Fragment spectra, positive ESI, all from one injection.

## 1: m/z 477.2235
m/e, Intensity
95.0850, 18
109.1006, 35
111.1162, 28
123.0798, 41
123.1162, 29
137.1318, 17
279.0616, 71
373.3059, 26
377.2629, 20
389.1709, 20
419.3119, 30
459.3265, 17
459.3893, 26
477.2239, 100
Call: Ion formula probably C27H34NaO6+. Confidence 0.51. Eluted at 10.4 min.
Fragment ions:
- m/z 95.0850 C7H11+
- m/z 109.1006 C8H13+
- m/z 111.1162 C8H15+
- m/z 123.1162 C9H15+
- m/z 137.1318 C10H17+
- m/z 279.0616 C15H12NaO4+ (loss of C12H22O2)
- m/z 477.2239 C27H34NaO6+ precursor
Ranked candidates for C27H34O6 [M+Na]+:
- 0.26 CC(C)C(=O)OCC(C)(C)C(OC(=O)c1ccccc1C(=O)OCc1ccccc1)C(C)C
- 0.74 not listed

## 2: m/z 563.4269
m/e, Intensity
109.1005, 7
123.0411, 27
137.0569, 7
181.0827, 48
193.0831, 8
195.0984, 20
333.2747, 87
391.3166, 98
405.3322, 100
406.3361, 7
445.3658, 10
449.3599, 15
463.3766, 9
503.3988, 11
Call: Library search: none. No confident formula. By mass alone: 109.1005 C8H13+. Eluted at 10.5 min.

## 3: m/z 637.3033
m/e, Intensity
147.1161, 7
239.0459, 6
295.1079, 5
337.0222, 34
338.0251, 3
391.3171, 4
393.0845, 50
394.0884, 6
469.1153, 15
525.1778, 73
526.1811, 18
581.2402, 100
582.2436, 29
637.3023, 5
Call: Ion formula probably C33H51O8P2+. Confidence 0.58. Eluted at 10.5 min.
Fragment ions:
- m/z 147.1161 C11H15+
- m/z 239.0459 C11H12O4P+
- m/z 337.0222 C11H15O8P2+
- m/z 393.0845 C15H23O8P2+
- m/z 469.1153 C21H27O8P2+ (loss of C12H24)
- m/z 525.1778 C25H35O8P2+ (loss of C8H16)
- m/z 581.2402 C29H43O8P2+ (loss of C4H8)
- m/z 637.3023 C33H51O8P2+ precursor
Ranked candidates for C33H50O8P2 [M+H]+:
- 0.47 CC(C)(C)c1ccc(OP2(=O)OCC3(CO2)COP(=O)(Oc2ccc(C(C)(C)C)cc2C(C)(C)C)OC3)c(C(C)(C)C)c1
- 0.53 not listed

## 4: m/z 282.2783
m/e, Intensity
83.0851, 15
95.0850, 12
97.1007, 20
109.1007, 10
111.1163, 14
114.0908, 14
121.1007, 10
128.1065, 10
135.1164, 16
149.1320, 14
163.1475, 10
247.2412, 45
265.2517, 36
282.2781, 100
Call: A weak lead: FA 18:1 amide, C18H35NO, [M+H]+. Confidence 0.53. Eluted at 10.6 min.
Fragment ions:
- m/z 83.0851 C6H11+ (loss of C12H25NO)
- m/z 95.0850 C7H11+ (loss of C11H25NO)
- m/z 97.1007 C7H13+ (loss of C11H23NO)
- m/z 109.1007 C8H13+ (loss of C10H23NO)
- m/z 111.1163 C8H15+ (loss of C10H21NO)
- m/z 114.0908 C6H12NO+ (loss of C12H24)
- m/z 121.1007 C9H13+ (loss of C9H23NO)
- m/z 128.1065 C7H14NO+ (loss of C11H22)
- m/z 135.1164 C10H15+ (loss of C8H21NO)
- m/z 149.1320 C11H17+ (loss of C7H19NO)
- m/z 247.2412 C18H31+ (loss of H2O + NH3)
- m/z 265.2517 C18H33O+ (loss of NH3)
- m/z 282.2781 C18H36NO+ precursor

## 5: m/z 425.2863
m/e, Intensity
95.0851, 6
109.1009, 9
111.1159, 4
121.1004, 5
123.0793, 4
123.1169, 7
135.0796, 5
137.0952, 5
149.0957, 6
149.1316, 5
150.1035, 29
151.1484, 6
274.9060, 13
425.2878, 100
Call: Tentatively Span 40, CCCCCCCCCCCCCCCC(=O)OCC(O)C1OCC(O)C1O or a related isomer (C22H42O6, [M+Na]+). A better scan would help confirm this. Confidence 0.53. Eluted at 10.6 min.
Fragment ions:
- m/z 95.0851 C7H11+
- m/z 109.1009 C8H13+
- m/z 111.1159 C8H15+
- m/z 121.1004 C9H13+
- m/z 123.1169 C9H15+
- m/z 135.0796 C9H11O+
- m/z 137.0952 C9H13O+
- m/z 149.0957 C10H13O+
- m/z 149.1316 C11H17+
- m/z 150.1035 C10H14O+•
- m/z 151.1484 C11H19+
- m/z 425.2878 C22H42NaO6+ precursor
Ranked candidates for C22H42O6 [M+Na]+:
- 0.53 Span 40, CCCCCCCCCCCCCCCC(=O)OCC(O)C1OCC(O)C1O
- 0.47 not listed

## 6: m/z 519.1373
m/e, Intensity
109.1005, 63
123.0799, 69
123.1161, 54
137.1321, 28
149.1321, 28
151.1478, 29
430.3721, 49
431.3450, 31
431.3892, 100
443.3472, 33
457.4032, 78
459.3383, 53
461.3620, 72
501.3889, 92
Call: Likely siloxane background ion. A better scan would help confirm this. Confidence 0.93. Eluted at 10.7 min.

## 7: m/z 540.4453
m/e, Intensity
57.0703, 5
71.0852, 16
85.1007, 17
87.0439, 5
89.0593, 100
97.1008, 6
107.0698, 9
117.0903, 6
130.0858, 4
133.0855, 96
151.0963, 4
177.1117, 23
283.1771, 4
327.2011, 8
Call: Tentatively CCCCCCCCCCCCCCOCCOCCOCCOCCOCCOCCOCCO or a related isomer (C28H58O8, [M+NH4]+). Likely class: Organooxygen compounds. Confidence 0.58. Eluted at 10.7 min.
Fragment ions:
- m/z 57.0703 C4H9+
- m/z 71.0852 C5H11+
- m/z 85.1007 C6H13+
- m/z 87.0439 C4H7O2+
- m/z 97.1008 C7H13+
- m/z 107.0698 C4H11O3+
- m/z 117.0903 C6H13O2+
- m/z 151.0963 C6H15O4+
- m/z 327.2011 C14H31O8+
Ranked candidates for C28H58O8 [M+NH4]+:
- 0.58 CCCCCCCCCCCCCCOCCOCCOCCOCCOCCOCCOCCO
- 0.42 not listed

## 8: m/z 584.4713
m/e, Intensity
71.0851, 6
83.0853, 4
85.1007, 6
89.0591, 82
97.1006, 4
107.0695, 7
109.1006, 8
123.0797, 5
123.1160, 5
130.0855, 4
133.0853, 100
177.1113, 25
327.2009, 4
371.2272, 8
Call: Tentatively CCCCCCCCCCCCCCOCCOCCOCCOCCOCCOCCOCCOCCO or a related isomer (C30H62O9, [M+NH4]+). Confidence 0.61. Eluted at 10.7 min.
Fragment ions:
- m/z 71.0851 C5H11+
- m/z 83.0853 C6H11+
- m/z 85.1007 C6H13+
- m/z 89.0591 C4H9O2+
- m/z 107.0695 C4H11O3+
- m/z 109.1006 C8H13+
- m/z 123.1160 C9H15+
- m/z 133.0853 C6H13O3+
- m/z 177.1113 C8H17O4+
- m/z 327.2009 C14H31O8+
- m/z 371.2272 C16H35O9+
Ranked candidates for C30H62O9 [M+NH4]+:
- 0.61 CCCCCCCCCCCCCCOCCOCCOCCOCCOCCOCCOCCOCCO
- 0.39 not listed

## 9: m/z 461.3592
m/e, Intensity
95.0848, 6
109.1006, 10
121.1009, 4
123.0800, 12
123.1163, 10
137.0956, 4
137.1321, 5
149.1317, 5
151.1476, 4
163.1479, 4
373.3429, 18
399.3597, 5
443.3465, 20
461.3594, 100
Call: Ion C27H50NaO4+, likely [M+Na]+ of C27H50O4; structure open. This ion alone may not settle the call. Confidence 0.74. Eluted at 10.7 min.
Fragment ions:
- m/z 95.0848 C7H11+
- m/z 109.1006 C8H13+
- m/z 121.1009 C9H13+
- m/z 123.1163 C9H15+
- m/z 137.0956 C9H13O+
- m/z 137.1321 C10H17+
- m/z 149.1317 C11H17+
- m/z 151.1476 C11H19+
- m/z 163.1479 C12H19+
- m/z 399.3597 C26H48NaO+ (loss of CH2O3)
- m/z 443.3465 C27H48NaO3+ (loss of H2O)
- m/z 461.3594 C27H50NaO4+ precursor

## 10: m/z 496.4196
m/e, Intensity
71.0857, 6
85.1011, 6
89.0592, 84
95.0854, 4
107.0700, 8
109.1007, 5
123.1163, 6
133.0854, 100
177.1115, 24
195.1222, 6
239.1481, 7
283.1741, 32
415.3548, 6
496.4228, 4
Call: Ion C26H58NO7+, likely [M+NH4]+ of C26H54O7; structure open. Confidence 0.88. Eluted at 10.7 min.
Fragment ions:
- m/z 71.0857 C5H11+
- m/z 85.1011 C6H13+
- m/z 95.0854 C7H11+
- m/z 107.0700 C4H11O3+
- m/z 109.1007 C8H13+
- m/z 123.1163 C9H15+
- m/z 195.1222 C8H19O5+
- m/z 239.1481 C10H23O6+
- m/z 283.1741 C12H27O7+
- m/z 496.4228 C26H58NO7+ precursor
Ranked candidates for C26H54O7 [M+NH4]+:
- 0.30 3,6,9,12,15,18-Hexaoxadotriacontan-1-ol, CCCCCCCCCCCCCCOCCOCCOCCOCCOCCOCCO
- 0.07 CCCCCCCCCCCCC(C)OCCOCCOCCOCCOCCOCCO (in silico)
- 0.63 not listed

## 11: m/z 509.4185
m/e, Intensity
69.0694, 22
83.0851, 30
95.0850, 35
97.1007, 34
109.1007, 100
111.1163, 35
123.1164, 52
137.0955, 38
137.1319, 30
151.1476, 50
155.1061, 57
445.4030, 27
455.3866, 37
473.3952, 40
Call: Ion formula probably C31H57O5+. Confidence 0.65. Eluted at 10.8 min.
Fragment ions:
- m/z 69.0694 C5H9+
- m/z 83.0851 C6H11+
- m/z 95.0850 C7H11+
- m/z 97.1007 C7H13+
- m/z 109.1007 C8H13+
- m/z 111.1163 C8H15+
- m/z 123.1164 C9H15+
- m/z 137.0955 C9H13O+
- m/z 137.1319 C10H17+
- m/z 151.1476 C11H19+
- m/z 155.1061 C9H15O2+
- m/z 445.4030 C30H53O2+ (loss of CH2O2 + H2O)
- m/z 455.3866 C31H51O2+ (loss of 3 H2O)
- m/z 473.3952 C31H53O3+ (loss of 2 H2O)

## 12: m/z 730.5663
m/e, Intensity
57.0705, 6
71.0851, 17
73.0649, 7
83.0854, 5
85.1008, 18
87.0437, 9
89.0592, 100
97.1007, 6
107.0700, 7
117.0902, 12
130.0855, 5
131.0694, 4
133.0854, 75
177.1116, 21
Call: Tentatively CCCCCCCCCCCCCCCOCCOCCOCCOCCOCCOCCOCCOCCOCCOCCOCCO or a related isomer (C37H76O12, [M+NH4]+). Confidence 0.53. Eluted at 10.9 min.
Fragment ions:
- m/z 57.0705 C4H9+
- m/z 71.0851 C5H11+
- m/z 73.0649 C4H9O+
- m/z 83.0854 C6H11+
- m/z 85.1008 C6H13+
- m/z 87.0437 C4H7O2+
- m/z 89.0592 C4H9O2+
- m/z 97.1007 C7H13+
- m/z 107.0700 C4H11O3+
- m/z 117.0902 C6H13O2+
- m/z 131.0694 C6H11O3+
- m/z 133.0854 C6H13O3+
- m/z 177.1116 C8H17O4+
Ranked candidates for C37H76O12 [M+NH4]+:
- 0.53 CCCCCCCCCCCCCCCOCCOCCOCCOCCOCCOCCOCCOCCOCCOCCOCCO
- 0.47 not listed

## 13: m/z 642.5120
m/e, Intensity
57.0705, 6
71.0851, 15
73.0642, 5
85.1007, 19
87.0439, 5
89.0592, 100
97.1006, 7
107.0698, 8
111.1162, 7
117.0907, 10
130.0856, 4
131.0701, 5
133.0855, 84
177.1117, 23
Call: Tentatively CCCCCCCCCCCCCCCOCCOCCOCCOCCOCCOCCOCCOCCOCCO or a related isomer (C33H68O10, [M+NH4]+). Likely class: Organooxygen compounds. Confidence 0.57. Eluted at 10.9 min.
Fragment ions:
- m/z 57.0705 C4H9+
- m/z 71.0851 C5H11+
- m/z 73.0642 C4H9O+
- m/z 85.1007 C6H13+
- m/z 87.0439 C4H7O2+
- m/z 89.0592 C4H9O2+
- m/z 97.1006 C7H13+
- m/z 107.0698 C4H11O3+
- m/z 111.1162 C8H15+
- m/z 117.0907 C6H13O2+
- m/z 131.0701 C6H11O3+
- m/z 133.0855 C6H13O3+
- m/z 177.1117 C8H17O4+
Ranked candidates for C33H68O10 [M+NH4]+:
- 0.57 CCCCCCCCCCCCCCCOCCOCCOCCOCCOCCOCCOCCOCCOCCO
- 0.43 not listed

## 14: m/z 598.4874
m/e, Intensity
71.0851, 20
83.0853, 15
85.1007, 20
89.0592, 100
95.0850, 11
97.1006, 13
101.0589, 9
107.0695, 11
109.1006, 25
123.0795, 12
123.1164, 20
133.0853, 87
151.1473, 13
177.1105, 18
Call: Tentatively CCCCCCCCCCCCCCCOCCOCCOCCOCCOCCOCCOCCOCCO or a related isomer (C31H64O9, [M+NH4]+). Likely class: Organooxygen compounds. Confidence 0.60. Eluted at 10.9 min.
Fragment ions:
- m/z 71.0851 C5H11+
- m/z 83.0853 C6H11+
- m/z 85.1007 C6H13+
- m/z 95.0850 C7H11+
- m/z 97.1006 C7H13+
- m/z 101.0589 C5H9O2+
- m/z 107.0695 C4H11O3+
- m/z 109.1006 C8H13+
- m/z 123.1164 C9H15+
- m/z 151.1473 C11H19+
Ranked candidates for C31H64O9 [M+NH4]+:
- 0.60 CCCCCCCCCCCCCCCOCCOCCOCCOCCOCCOCCOCCOCCO
- 0.40 not listed

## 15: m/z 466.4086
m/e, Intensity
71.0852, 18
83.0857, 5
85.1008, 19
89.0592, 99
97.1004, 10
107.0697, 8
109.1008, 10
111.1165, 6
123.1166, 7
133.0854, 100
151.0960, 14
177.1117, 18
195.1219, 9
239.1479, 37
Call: Tentatively CCCCCCCCCCCCCCCOCCOCCOCCOCCOCCO or a related isomer (C25H52O6, [M+NH4]+). Confidence 0.51. Eluted at 10.9 min.
Fragment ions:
- m/z 71.0852 C5H11+
- m/z 83.0857 C6H11+
- m/z 85.1008 C6H13+
- m/z 97.1004 C7H13+
- m/z 107.0697 C4H11O3+
- m/z 109.1008 C8H13+
- m/z 111.1165 C8H15+
- m/z 123.1166 C9H15+
- m/z 151.0960 C6H15O4+
- m/z 195.1219 C8H19O5+
- m/z 239.1479 C10H23O6+
Ranked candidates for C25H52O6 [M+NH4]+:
- 0.51 CCCCCCCCCCCCCCCOCCOCCOCCOCCOCCO
- 0.49 not listed

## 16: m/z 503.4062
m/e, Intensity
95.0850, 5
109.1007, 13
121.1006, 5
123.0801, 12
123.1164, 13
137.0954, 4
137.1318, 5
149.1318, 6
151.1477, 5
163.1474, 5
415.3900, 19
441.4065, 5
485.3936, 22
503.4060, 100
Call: Ion formula probably C30H56NaO4+. This ion alone may not settle the call. Confidence 0.89. Eluted at 11.1 min.
Fragment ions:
- m/z 95.0850 C7H11+
- m/z 109.1007 C8H13+
- m/z 121.1006 C9H13+
- m/z 123.1164 C9H15+
- m/z 137.0954 C9H13O+
- m/z 137.1318 C10H17+
- m/z 149.1318 C11H17+
- m/z 151.1477 C11H19+
- m/z 163.1474 C12H19+
- m/z 441.4065 C29H54NaO+ (loss of CH2O3)
- m/z 485.3936 C30H54NaO3+ (loss of H2O)
- m/z 503.4060 C30H56NaO4+ precursor

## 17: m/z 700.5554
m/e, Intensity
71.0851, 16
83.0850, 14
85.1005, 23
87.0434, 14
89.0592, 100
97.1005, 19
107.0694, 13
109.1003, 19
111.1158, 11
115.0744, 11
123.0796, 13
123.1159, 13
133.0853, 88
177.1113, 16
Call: Tentatively CCCCCCCCCCCCCCCCOCCOCCOCCOCCOCCOCCOCCOCCOCCOCCO or a related isomer (C36H74O11, [M+NH4]+). Confidence 0.52. Eluted at 11.1 min.
Fragment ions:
- m/z 71.0851 C5H11+
- m/z 83.0850 C6H11+
- m/z 85.1005 C6H13+
- m/z 87.0434 C4H7O2+
- m/z 89.0592 C4H9O2+
- m/z 97.1005 C7H13+
- m/z 107.0694 C4H11O3+
- m/z 109.1003 C8H13+
- m/z 111.1158 C8H15+
- m/z 115.0744 C6H11O2+
- m/z 123.1159 C9H15+
- m/z 133.0853 C6H13O3+
- m/z 177.1113 C8H17O4+
Ranked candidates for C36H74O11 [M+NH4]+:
- 0.40 CCCCCCCCCCCCCCCCOCCOCCOCCOCCOCCOCCOCCOCCOCCOCCO
- 0.60 not listed

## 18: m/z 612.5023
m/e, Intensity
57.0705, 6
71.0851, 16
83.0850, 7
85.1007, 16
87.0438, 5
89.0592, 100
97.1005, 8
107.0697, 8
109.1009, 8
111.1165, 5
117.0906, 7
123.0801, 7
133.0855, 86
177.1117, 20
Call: Tentatively CCCCCCCCCCCCCCCCOCCOCCOCCOCCOCCOCCOCCOCCO or a related isomer (C32H66O9, [M+NH4]+). Likely class: Organooxygen compounds. Confidence 0.70. Eluted at 11.1 min.
Fragment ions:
- m/z 57.0705 C4H9+
- m/z 71.0851 C5H11+
- m/z 83.0850 C6H11+
- m/z 85.1007 C6H13+
- m/z 87.0438 C4H7O2+
- m/z 97.1005 C7H13+
- m/z 107.0697 C4H11O3+
- m/z 109.1009 C8H13+
- m/z 111.1165 C8H15+
- m/z 117.0906 C6H13O2+
Ranked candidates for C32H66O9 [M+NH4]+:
- 0.70 CCCCCCCCCCCCCCCCOCCOCCOCCOCCOCCOCCOCCOCCO
- 0.30 not listed

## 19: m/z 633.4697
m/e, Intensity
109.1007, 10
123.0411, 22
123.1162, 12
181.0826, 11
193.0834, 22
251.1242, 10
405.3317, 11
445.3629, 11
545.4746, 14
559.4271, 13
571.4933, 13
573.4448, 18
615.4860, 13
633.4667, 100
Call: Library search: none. No confident formula. Mass differences fit C2H4O2 to 573.4448. By mass alone: 123.1162 C9H15+, 109.1007 C8H13+. Eluted at 11.2 min.

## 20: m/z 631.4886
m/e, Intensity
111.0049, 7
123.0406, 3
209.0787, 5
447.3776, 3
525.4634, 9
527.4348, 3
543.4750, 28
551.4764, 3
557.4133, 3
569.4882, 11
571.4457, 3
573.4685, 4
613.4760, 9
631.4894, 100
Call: Ion C37H68NaO6+, likely [M+Na]+ of C37H68O6; structure open. Confidence 0.76. Eluted at 11.3 min.
Fragment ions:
- m/z 111.0049 C3H4NaO3+
- m/z 447.3776 C27H52NaO3+ (loss of C10H16O3)
- m/z 551.4764 C36H64NaO2+ (loss of CH4O4)
- m/z 557.4133 C33H58NaO5+ (loss of C4H10O)
- m/z 569.4882 C36H66NaO3+ (loss of CH2O3)
- m/z 613.4760 C37H66NaO5+ (loss of H2O)
- m/z 631.4894 C37H68NaO6+ precursor

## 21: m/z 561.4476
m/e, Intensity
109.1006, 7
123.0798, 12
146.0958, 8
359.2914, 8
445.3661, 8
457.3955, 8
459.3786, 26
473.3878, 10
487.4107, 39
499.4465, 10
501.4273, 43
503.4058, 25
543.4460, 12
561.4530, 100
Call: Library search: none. Formula candidates: C30H61N2O7+, score 0.10. Mass differences fit C2H4O2 to 501.4273. By mass alone: 146.0958 C10H12N+, 109.1006 C8H13+. Eluted at 11.3 min.

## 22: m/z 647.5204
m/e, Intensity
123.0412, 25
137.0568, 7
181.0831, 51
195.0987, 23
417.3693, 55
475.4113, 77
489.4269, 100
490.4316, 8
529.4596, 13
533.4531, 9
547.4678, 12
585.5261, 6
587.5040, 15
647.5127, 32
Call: Ion C38H72NaO6+, likely [M+Na]+ of C38H72O6; structure open. Confidence 0.78. Eluted at 11.3 min.
Fragment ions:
- m/z 137.0568 C6H10NaO2+
- m/z 181.0831 C8H14NaO3+
- m/z 195.0987 C9H16NaO3+
- m/z 587.5040 C38H67O4+ (loss of H5NaO2)
- m/z 647.5127 C38H72NaO6+ precursor

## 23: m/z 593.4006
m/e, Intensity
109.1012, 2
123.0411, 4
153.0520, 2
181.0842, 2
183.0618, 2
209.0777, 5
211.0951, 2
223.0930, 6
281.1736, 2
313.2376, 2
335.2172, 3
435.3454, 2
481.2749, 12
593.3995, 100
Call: Ion formula probably C32H58NaO8+. Confidence 0.69. Eluted at 11.3 min.
Fragment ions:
- m/z 109.1012 C8H13+
- m/z 153.0520 C6H10NaO3+
- m/z 183.0618 C7H12NaO4+
- m/z 209.0777 C9H14NaO4+
- m/z 211.0951 C11H15O4+
- m/z 223.0930 C10H16NaO4+
- m/z 313.2376 C18H33O4+
- m/z 335.2172 C18H32NaO4+
- m/z 481.2749 C24H42NaO8+ (loss of C8H16)
- m/z 593.3995 C32H58NaO8+ precursor

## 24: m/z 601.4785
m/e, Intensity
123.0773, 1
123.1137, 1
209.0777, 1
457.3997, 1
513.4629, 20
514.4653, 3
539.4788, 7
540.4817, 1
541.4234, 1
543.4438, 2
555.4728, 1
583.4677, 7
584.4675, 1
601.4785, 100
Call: Ion formula probably C36H66NaO5+. Confidence 0.51. Eluted at 11.4 min.
Fragment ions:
- m/z 209.0777 C9H14NaO4+
- m/z 539.4788 C35H64NaO2+ (loss of CH2O3)
- m/z 541.4234 C33H58NaO4+ (loss of C3H8O)
- m/z 555.4728 C35H64NaO3+ (loss of CH2O2)
- m/z 583.4677 C36H64NaO4+ (loss of H2O)
- m/z 601.4785 C36H66NaO5+ precursor

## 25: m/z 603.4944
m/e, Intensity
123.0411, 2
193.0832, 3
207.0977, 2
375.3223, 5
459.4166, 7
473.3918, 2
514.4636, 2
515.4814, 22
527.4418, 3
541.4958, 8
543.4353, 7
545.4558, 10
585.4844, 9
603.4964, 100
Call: Ion C36H68NaO5+, likely [M+Na]+ of C36H68O5; structure open. Confidence 0.72. Eluted at 11.4 min.
Fragment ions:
- m/z 193.0832 C9H14NaO3+
- m/z 207.0977 C10H16NaO3+
- m/z 473.3918 C29H54NaO3+ (loss of C7H14O2)
- m/z 541.4958 C35H66NaO2+ (loss of CH2O3)
- m/z 543.4353 C33H60NaO4+ (loss of C3H8O)
- m/z 585.4844 C36H66NaO4+ (loss of H2O)
- m/z 603.4964 C36H68NaO5+ precursor

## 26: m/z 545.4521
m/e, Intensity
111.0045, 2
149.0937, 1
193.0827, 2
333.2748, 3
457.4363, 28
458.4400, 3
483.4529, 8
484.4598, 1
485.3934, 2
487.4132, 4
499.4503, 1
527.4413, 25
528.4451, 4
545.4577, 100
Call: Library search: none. Formula candidates: C30H61N2O6+, score 0.77; C33H62NaO4+, score 0.18. The first would be C30H60N2O6 as [M+H]+. If C30H61N2O6+: fragment formulas: 527.4413 C30H59N2O5+, 485.3934 C27H53N2O5+, 483.4529 C29H59N2O3+, 457.4363 C27H57N2O3+, 333.2748 C17H37N2O4+, 193.0827 C6H13N2O5+. Mass differences fit H2O to 527.4413. Eluted at 11.4 min.

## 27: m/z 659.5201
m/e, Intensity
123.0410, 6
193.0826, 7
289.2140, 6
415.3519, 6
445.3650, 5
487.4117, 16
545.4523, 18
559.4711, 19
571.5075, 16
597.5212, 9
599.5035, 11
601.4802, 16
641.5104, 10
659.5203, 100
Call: Ion formula probably C39H72NaO6+. Eluted at 11.4 min.
Fragment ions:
- m/z 193.0826 C9H14NaO3+
- m/z 415.3519 C26H48NaO2+
- m/z 597.5212 C38H70NaO3+ (loss of CH2O3)
- m/z 641.5104 C39H70NaO5+ (loss of H2O)
- m/z 659.5203 C39H72NaO6+ precursor

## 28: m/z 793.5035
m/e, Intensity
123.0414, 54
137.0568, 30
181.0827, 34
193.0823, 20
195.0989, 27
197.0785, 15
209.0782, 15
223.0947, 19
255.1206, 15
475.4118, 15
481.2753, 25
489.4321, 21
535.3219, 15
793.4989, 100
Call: Ion C42H74NaO12+, likely [M+Na]+ of C42H74O12; structure open. A better scan would help confirm this. Confidence 0.73. Eluted at 11.5 min.
Fragment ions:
- m/z 137.0568 C6H10NaO2+
- m/z 181.0827 C8H14NaO3+
- m/z 193.0823 C9H14NaO3+
- m/z 195.0989 C9H16NaO3+
- m/z 197.0785 C8H14NaO4+
- m/z 209.0782 C9H14NaO4+
- m/z 489.4321 C32H57O3+
- m/z 793.4989 C42H74NaO12+ precursor

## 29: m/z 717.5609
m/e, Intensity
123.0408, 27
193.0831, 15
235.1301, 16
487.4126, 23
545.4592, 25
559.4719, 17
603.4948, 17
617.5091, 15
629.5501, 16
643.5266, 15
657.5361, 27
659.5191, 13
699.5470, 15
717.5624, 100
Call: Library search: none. No confident formula. Mass differences fit H2O to 699.5470, C2H4O2 to 657.5361. Eluted at 11.5 min.

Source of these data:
MS platform: LTQ Orbitrap Elite
Run details: material: sea spray aerosol on filter; run type: standard
Title: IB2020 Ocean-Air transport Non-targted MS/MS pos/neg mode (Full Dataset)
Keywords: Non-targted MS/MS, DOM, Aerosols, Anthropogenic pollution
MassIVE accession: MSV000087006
